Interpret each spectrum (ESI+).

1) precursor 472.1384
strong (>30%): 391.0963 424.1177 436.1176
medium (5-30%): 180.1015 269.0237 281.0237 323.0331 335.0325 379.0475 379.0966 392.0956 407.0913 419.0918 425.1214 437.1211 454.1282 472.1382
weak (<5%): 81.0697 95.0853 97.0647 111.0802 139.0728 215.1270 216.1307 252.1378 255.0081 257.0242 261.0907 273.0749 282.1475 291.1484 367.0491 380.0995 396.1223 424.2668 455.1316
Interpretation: Losses from the precursor: H2O to 454.1282, 2 H2O to 436.1176. Eluted at 249 s.

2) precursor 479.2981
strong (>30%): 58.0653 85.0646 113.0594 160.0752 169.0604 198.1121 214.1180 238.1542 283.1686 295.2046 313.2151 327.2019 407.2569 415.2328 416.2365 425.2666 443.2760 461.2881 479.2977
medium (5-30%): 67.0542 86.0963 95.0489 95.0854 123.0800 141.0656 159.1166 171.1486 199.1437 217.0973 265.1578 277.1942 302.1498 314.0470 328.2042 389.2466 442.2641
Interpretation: Losses from the precursor: H2O to 461.2881, 3 H2O to 425.2666. By mass alone: 171.1486 C9H19N2O+, 169.0604 C7H9N2O3+, 159.1166 C12H15+, 141.0656 C6H9N2O2+, 123.0800 C8H11O+, 113.0594 C6H9O2+, 95.0854 C7H11+, 95.0489 C6H7O+, 86.0963 C5H12N+, 85.0646 C5H9O+, 67.0542 C5H7+, 58.0653 C3H8N+. Eluted at 248 s.

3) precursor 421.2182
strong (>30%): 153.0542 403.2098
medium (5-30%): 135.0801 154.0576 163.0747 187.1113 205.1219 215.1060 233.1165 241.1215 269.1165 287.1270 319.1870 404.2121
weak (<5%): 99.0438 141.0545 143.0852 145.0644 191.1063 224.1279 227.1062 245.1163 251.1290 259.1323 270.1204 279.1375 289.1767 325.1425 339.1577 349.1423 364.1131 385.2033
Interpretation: Ion formula probably C21H34NaO7+. This scan alone may not settle the call. Eluted at 246 s.
Assigned peaks: m/z 99.0438 C5H7O2+; m/z 135.0801 C9H11O+; m/z 153.0542 C8H9O3+; m/z 163.0747 C10H11O2+; m/z 187.1113 C13H15O+; m/z 205.1219 C13H17O2+; m/z 215.1060 C14H15O2+; m/z 233.1165 C14H17O3+ (C7H17NaO4 lost); m/z 289.1767 C16H26NaO3+ (C5H8O4 lost); m/z 319.1870 C17H28NaO4+ (C4H6O3 lost)

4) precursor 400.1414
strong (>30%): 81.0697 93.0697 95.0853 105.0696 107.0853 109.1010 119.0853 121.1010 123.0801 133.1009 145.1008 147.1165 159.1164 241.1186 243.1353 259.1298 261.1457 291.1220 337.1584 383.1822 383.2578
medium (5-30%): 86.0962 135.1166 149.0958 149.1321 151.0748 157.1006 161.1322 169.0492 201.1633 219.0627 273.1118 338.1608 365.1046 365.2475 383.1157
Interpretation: Ion formula C18H26NO7S+; adduct and structure open. This scan alone may not settle the call. Eluted at 249 s.
Assigned peaks: m/z 81.0697 C6H9+; m/z 93.0697 C7H9+; m/z 95.0853 C7H11+; m/z 105.0696 C8H9+; m/z 107.0853 C8H11+; m/z 109.1010 C8H13+; m/z 119.0853 C9H11+; m/z 121.1010 C9H13+; m/z 123.0801 C8H11O+; m/z 133.1009 C10H13+; m/z 135.1166 C10H15+; m/z 145.1008 C11H13+; m/z 147.1165 C11H15+; m/z 149.0958 C10H13O+; m/z 149.1321 C11H17+; m/z 151.0748 C9H11O2+; m/z 157.1006 C12H13+; m/z 159.1164 C12H15+; m/z 161.1322 C12H17+; m/z 169.0492 C8H9O4+; m/z 201.1633 C15H21+ (C3H5NO7S lost); m/z 273.1118 C16H17O4+ (C2H9NO3S lost); m/z 291.1220 C16H19O5+ (C2H7NO2S lost); m/z 365.1046 C18H21O6S+ (H2O + NH3 lost); m/z 383.1157 C18H23O7S+ (NH3 lost)

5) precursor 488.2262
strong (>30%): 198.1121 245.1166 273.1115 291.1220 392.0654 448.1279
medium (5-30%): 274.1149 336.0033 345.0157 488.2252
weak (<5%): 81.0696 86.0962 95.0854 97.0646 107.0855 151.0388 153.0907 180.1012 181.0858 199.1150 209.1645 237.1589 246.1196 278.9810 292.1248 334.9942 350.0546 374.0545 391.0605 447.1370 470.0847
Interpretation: Ion formula probably C26H34NO8+. Eluted at 245 s.
Assigned peaks: m/z 153.0907 C9H13O2+; m/z 198.1121 C10H16NO3+; m/z 245.1166 C15H17O3+; m/z 273.1115 C16H17O4+; m/z 291.1220 C16H19O5+ (C10H15NO3 lost); m/z 488.2252 C26H34NO8+ precursor

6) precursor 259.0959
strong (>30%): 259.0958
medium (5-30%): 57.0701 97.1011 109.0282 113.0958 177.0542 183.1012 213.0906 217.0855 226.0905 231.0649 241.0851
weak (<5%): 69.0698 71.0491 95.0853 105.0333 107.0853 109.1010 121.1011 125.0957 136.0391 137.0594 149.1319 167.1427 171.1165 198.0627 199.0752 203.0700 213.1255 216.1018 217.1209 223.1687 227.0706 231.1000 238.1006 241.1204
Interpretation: Ion C15H15O4+, likely [M+H]+ of C15H14O4; structure open. Eluted at 249 s.
Assigned peaks: m/z 57.0701 C4H9+; m/z 69.0698 C5H9+ (C10H6O4 lost); m/z 71.0491 C4H7O+ (C11H8O3 lost); m/z 95.0853 C7H11+ (C8H4O4 lost); m/z 105.0333 C7H5O+ (C8H10O3 lost); m/z 107.0853 C8H11+ (C7H4O4 lost); m/z 109.0282 C6H5O2+ (C9H10O2 lost); m/z 137.0594 C8H9O2+ (C7H6O2 lost); m/z 171.1165 C13H15+ (C2O4 lost); m/z 177.0542 C10H9O3+ (C5H6O lost); m/z 199.0752 C13H11O2+ (C2H4O2 lost); m/z 203.0700 C12H11O3+ (C3H4O lost); m/z 213.0906 C14H13O2+ (CH2O2 lost); m/z 217.0855 C13H13O3+ (C2H2O lost); m/z 227.0706 C14H11O3+ (CH4O lost); m/z 231.0649 C13H11O4+ (C2H4 lost); m/z 241.0851 C15H13O3+ (H2O lost); m/z 259.0958 C15H15O4+ precursor

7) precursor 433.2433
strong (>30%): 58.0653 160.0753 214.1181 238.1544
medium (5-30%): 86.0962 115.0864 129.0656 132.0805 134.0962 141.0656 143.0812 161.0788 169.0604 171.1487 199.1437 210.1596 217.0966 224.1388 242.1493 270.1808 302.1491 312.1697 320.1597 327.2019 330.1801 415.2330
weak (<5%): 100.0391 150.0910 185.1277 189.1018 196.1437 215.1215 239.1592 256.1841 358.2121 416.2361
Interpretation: [M+H]+ of C22H32N4O5; a weak lead is CC(C)CC1NC(=O)C(C)N(C)C(=O)CNC(=O)C(C(O)c2ccccc2)N(C)C1=O or something close to it. Likely class: Carboxylic acids and derivatives. Eluted at 249 s.
Candidates for C22H32N4O5 [M+H]+, with the chance of each: CC(C)CC1NC(=O)C(C)N(C)C(=O)CNC(=O)C(C(O)c2ccccc2)N(C)C1=O, p=0.66; other, p=0.34
Assigned peaks: m/z 58.0653 C3H8N+; m/z 86.0962 C5H12N+; m/z 115.0864 C5H11N2O+; m/z 129.0656 C5H9N2O2+; m/z 132.0805 C9H10N+; m/z 134.0962 C9H12N+; m/z 141.0656 C6H9N2O2+; m/z 143.0812 C6H11N2O2+; m/z 150.0910 C9H12NO+; m/z 160.0753 C10H10NO+; m/z 169.0604 C7H9N2O3+; m/z 171.1487 C9H19N2O+; m/z 189.1018 C11H13N2O+; m/z 199.1437 C10H19N2O2+; m/z 210.1596 C11H20N3O+; m/z 214.1181 C9H16N3O3+; m/z 217.0966 C12H13N2O2+; m/z 224.1388 C11H18N3O2+; m/z 238.1544 C12H20N3O2+ (C10H13NO3 lost); m/z 242.1493 C11H20N3O3+ (C11H13NO2 lost); m/z 270.1808 C13H24N3O3+ (C9H9NO2 lost); m/z 302.1491 C16H20N3O3+ (C6H13NO2 lost); m/z 312.1697 C18H22N3O2+ (C4H11NO3 lost); m/z 320.1597 C16H22N3O4+ (C6H11NO lost); m/z 327.2019 C15H27N4O4+ (C7H6O lost); m/z 330.1801 C18H24N3O3+ (C4H9NO2 lost); m/z 415.2330 C22H31N4O4+ (H2O lost)

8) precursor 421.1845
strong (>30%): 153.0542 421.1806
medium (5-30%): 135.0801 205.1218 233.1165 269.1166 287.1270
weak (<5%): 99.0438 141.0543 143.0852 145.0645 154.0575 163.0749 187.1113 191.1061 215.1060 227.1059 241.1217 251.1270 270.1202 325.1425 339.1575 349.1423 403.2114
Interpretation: Candidate ion formulas, none certain: C22H29O8+ (score 0.85, explains 91%). Assuming C22H29O8+: peaks explained: 325.1425 C20H21O4+, 287.1270 C17H19O4+, 269.1166 C17H17O3+, 241.1217 C16H17O2+, 233.1165 C14H17O3+, 215.1060 C14H15O2+, 205.1218 C13H17O2+, 187.1113 C13H15O+, 163.0749 C10H11O2+, 153.0542 C8H9O3+, 135.0801 C9H11O+, 99.0438 C5H7O2+. Eluted at 246 s.

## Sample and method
Mass spectrometer: Q Exactive
Run type: pooled QC
Method: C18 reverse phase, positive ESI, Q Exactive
Project: Chemical and Genetic Fungal Diversity
